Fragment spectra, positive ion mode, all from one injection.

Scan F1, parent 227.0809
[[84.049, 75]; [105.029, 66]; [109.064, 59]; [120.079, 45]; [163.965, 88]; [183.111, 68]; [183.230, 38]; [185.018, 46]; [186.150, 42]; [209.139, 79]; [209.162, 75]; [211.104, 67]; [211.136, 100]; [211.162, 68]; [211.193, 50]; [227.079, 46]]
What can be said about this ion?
Best ion formula, uncertain: C11H12N2NaO2+. Another ion of the same compound would help confirm this. Some main peaks are unassigned, so the spectrum may be mixed. RT = 1.5 min

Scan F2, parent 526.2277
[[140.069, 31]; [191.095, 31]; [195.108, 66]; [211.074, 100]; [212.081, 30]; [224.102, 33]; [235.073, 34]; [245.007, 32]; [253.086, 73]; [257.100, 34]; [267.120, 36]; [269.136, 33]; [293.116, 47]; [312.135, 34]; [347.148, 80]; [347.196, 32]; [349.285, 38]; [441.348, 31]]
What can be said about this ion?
Best ion formula, uncertain: C25H36NO11+. RT = 2.4 min.
Annotated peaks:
  m/z 211.074 C14H11O2+
  m/z 253.086 C16H13O3+
  m/z 257.100 C12H17O6+
  m/z 269.136 C14H21O5+
  m/z 347.148 C19H23O6+

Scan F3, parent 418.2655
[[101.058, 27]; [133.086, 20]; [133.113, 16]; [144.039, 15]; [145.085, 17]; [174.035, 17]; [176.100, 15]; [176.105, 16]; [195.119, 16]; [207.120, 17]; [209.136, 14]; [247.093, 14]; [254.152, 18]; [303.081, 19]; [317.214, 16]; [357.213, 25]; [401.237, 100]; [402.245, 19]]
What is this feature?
Neutral losses: NH3 to 401.237. Tentative formulas, best first: C21H37N3NaO4+ (82% of fragment height). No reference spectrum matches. RT = 2.4 min

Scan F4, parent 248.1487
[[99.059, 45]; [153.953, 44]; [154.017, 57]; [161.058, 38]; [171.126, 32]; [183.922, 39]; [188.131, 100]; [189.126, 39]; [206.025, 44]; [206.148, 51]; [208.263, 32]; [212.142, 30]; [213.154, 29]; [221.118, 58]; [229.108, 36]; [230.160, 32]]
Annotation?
Best ion formula, uncertain: C11H22NO5+. This scan alone may not settle the call. Some main peaks are unassigned, so the spectrum may be mixed. RT = 2.5 min

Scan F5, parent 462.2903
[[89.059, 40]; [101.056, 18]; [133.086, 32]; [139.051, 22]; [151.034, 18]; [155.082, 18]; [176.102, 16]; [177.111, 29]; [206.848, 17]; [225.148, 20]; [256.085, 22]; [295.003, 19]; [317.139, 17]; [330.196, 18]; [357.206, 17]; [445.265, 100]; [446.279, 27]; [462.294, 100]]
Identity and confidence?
Neutral losses: NH3 to 445.265. Fragments with one fitting formula: 89.059 C4H9O2+. Often a marker: 89.059 (polyethylene glycol unit); isomers are possible. No formula scored well. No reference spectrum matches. RT = 2.5 min

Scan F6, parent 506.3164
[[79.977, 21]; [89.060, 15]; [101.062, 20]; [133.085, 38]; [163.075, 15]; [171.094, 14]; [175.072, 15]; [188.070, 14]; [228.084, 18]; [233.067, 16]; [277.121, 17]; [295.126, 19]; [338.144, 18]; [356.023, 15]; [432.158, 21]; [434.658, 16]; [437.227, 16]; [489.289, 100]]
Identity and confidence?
Neutral losses: NH3 to 489.289. Fragments with one fitting formula: 89.060 C4H9O2+. No formula scored well. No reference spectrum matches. RT = 2.6 min

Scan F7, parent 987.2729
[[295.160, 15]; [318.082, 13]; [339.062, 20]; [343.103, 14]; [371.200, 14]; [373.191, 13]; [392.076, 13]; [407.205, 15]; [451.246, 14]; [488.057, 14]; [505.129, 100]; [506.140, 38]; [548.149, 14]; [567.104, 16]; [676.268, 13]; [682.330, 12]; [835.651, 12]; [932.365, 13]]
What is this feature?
Best ion formula, uncertain: C44H52NaO24+. Another ion of the same compound would help confirm this. RT = 2.9 min.
Annotated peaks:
  m/z 343.103 C15H19O9+

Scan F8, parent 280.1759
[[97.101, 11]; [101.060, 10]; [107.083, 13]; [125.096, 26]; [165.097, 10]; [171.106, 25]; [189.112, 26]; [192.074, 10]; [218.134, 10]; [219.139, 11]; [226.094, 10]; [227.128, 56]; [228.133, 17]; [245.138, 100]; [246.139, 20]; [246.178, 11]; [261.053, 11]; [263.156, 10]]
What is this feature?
Tentatively the lipid MG 9:1;O2 (C12H22O6, [M+NH4]+). RT = 3.0 min.
Annotated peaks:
  m/z 97.101 C7H13+
  m/z 101.060 C5H9O2+
  m/z 125.096 C8H13O+
  m/z 189.112 C9H17O4+ (C3H9NO2 lost)
  m/z 227.128 C12H19O4+ (2 H2O + NH3 lost)
  m/z 245.138 C12H21O5+ (H2O + NH3 lost)

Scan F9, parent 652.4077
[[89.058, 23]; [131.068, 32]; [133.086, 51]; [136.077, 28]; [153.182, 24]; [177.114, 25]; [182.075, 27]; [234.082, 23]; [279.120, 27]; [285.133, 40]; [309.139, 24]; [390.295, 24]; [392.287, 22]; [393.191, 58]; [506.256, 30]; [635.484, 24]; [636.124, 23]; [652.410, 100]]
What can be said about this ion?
Best ion formula, uncertain: C28H62NO15+. This scan alone may not settle the call. RT = 3.1 min

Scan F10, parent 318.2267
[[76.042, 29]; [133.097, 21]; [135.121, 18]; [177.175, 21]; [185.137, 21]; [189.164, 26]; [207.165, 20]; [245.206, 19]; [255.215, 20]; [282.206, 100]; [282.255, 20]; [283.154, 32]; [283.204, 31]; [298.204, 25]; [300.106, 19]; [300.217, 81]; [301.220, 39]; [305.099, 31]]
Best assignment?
Best ion formula, uncertain: C16H32NO5+. Some main peaks are unassigned, so the spectrum may be mixed. RT = 3.3 min

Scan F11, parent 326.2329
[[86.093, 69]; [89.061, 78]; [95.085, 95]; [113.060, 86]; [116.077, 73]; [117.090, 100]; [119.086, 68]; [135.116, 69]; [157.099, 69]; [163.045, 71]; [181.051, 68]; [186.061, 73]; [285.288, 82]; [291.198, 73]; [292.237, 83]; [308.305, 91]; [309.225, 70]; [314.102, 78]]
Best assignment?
Best ion formula, uncertain: C18H32NO4+. Some main peaks are unassigned, so the spectrum may be mixed. RT = 3.4 min

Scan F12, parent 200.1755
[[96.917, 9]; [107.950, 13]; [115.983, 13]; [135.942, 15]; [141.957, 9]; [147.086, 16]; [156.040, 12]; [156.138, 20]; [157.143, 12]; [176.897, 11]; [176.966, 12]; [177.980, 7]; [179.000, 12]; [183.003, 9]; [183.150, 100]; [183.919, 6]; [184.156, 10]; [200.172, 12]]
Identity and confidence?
Composition C10H22N3O+; not identified further. This scan alone may not settle the call. RT = 3.4 min.
Annotated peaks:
  m/z 156.138 C9H18NO+ (CH4N2 lost)
  m/z 183.150 C10H19N2O+ (NH3 lost)
Possible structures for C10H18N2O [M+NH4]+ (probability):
  N-(1-cyano-2-methylpropyl)-2,2-dimethylpropanamide, CC(C)C(C#N)NC(=O)C(C)(C)C, p=14%
  N-(2-cyanobutan-2-yl)-2,2-dimethylpropanamide, CCC(C)(C#N)NC(=O)C(C)(C)C, p=9%
  N-(1-cyanobutyl)-2,2-dimethylpropanamide, CCCC(C#N)NC(=O)C(C)(C)C, p=6%
  N-(1-cyano-2-methylpropyl)-3-methylbutanamide, CC(C)CC(=O)NC(C#N)C(C)C, p=5%
  not listed, p=66%

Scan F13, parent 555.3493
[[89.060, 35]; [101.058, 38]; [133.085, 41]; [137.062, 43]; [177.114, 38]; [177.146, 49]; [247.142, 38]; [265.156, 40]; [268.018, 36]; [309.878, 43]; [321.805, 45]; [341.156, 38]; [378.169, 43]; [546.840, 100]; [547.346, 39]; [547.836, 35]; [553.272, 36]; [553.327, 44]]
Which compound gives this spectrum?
Best ion formula, uncertain: C26H47N6O7+. This spectrum alone may not be enough to confirm it. RT = 3.6 min

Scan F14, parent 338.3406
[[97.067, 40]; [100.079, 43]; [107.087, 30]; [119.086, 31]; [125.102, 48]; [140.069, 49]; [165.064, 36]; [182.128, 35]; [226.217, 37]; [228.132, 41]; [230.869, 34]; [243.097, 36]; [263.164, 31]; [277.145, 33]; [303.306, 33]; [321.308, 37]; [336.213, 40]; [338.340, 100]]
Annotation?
Fragments with one fitting formula: 119.086 C9H11+, 107.087 C8H11+. No formula scored well. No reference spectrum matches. RT = 3.6 min

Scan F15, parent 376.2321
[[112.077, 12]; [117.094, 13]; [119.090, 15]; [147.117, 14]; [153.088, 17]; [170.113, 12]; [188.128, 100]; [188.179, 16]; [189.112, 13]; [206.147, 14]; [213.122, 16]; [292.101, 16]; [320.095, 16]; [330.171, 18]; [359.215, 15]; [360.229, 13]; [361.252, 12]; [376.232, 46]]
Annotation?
Fragments with one fitting formula: 147.117 C11H15+, 112.077 C6H10NO+. No formula scored well. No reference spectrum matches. RT = 3.8 min

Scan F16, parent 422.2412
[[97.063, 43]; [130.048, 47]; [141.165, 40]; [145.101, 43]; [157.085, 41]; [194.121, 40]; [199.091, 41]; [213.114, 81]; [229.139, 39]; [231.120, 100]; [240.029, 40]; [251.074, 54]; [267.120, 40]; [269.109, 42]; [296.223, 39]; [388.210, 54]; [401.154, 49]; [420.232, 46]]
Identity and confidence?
Fragments with one fitting formula: 141.165 C10H21+. No formula scored well. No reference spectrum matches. RT = 3.9 min

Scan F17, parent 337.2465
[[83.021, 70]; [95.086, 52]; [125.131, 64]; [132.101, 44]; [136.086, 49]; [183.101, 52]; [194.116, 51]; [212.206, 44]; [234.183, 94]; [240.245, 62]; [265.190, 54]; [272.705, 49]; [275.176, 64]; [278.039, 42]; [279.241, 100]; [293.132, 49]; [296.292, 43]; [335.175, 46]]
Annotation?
Fragments with one fitting formula: 125.131 C9H17+, 95.086 C7H11+. No formula scored well. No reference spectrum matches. RT = 4.1 min

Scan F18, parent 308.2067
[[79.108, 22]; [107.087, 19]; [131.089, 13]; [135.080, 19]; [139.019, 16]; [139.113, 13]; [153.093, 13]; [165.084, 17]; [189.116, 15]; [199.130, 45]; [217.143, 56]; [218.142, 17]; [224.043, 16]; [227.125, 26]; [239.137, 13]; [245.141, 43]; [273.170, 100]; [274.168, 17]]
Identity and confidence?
Tentatively the lipid MG 11:1;O2 (C14H26O6, [M+NH4]+). RT = 4.1 min

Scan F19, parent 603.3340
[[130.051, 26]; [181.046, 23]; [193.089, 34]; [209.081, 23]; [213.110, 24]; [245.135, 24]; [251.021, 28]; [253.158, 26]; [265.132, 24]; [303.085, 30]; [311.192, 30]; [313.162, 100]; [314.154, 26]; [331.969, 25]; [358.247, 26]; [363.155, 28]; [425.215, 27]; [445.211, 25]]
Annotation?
C28H52NaO12+; most likely C14H26O6 as [2M+Na]+. No structure assigned. Another ion of the same compound would help confirm this. RT = 4.1 min.
Annotated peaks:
  m/z 181.046 C7H10NaO4+
  m/z 209.081 C11H13O4+
  m/z 245.135 C10H22NaO5+
  m/z 425.215 C20H34NaO8+

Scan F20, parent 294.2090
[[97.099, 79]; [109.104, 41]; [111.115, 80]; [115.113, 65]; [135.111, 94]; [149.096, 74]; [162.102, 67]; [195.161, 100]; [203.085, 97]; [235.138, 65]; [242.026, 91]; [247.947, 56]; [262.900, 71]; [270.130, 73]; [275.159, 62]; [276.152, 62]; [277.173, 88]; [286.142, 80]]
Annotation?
Fragments with one fitting formula: 115.113 C7H15O+. No formula scored well. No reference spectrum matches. RT = 4.5 min

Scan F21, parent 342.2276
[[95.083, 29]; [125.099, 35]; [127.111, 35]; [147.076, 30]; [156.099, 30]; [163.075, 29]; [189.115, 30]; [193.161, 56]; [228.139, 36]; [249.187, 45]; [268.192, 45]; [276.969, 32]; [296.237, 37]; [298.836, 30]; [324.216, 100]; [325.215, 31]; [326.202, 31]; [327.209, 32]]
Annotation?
Best ion formula, uncertain: C18H32NO5+. Some main peaks are unassigned, so the spectrum may be mixed. RT = 4.6 min

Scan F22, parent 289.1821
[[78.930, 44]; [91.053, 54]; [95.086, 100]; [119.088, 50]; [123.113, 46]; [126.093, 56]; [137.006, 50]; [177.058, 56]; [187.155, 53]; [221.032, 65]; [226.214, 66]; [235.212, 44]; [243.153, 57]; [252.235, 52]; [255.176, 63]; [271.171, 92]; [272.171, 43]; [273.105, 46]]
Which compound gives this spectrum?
Neutral losses: H2O to 271.171. Fragments with one fitting formula: 95.086 C7H11+. No formula scored well. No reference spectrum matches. RT = 4.6 min

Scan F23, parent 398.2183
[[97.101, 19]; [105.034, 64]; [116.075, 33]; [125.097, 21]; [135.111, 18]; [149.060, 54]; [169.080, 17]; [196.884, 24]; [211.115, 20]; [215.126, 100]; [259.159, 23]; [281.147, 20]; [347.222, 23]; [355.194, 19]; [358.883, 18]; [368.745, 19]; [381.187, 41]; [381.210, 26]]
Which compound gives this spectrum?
Best ion formula, uncertain: C20H32NO7+. This spectrum alone may not be enough to confirm it. Some main peaks are unassigned, so the spectrum may be mixed. RT = 5.1 min

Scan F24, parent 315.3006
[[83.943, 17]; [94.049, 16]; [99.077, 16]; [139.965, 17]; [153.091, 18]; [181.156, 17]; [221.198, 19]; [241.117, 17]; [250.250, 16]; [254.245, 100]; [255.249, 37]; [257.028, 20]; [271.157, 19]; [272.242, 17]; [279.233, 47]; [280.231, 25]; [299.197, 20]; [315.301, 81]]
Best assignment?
Best ion formula, uncertain: C18H39N2O2+. Another ion of the same compound would help confirm this. Some main peaks are unassigned, so the spectrum may be mixed. RT = 5.2 min

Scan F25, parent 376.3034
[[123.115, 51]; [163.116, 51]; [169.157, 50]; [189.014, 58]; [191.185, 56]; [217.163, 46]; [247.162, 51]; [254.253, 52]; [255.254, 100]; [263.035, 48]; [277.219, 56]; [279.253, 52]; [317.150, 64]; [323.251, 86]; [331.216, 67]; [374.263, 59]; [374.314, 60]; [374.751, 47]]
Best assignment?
Best ion formula, uncertain: C20H42NO5+. This scan alone may not settle the call. Some main peaks are unassigned, so the spectrum may be mixed. RT = 5.3 min

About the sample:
Source: Homo sapiens
Mass spectrometer: maXis
Clinical group: healthy
Method: C18 positive ESI, maXis Q-TOF
Treatment: common beauty products applied
Material: skin swab, Face
Time: week 5.5
Project: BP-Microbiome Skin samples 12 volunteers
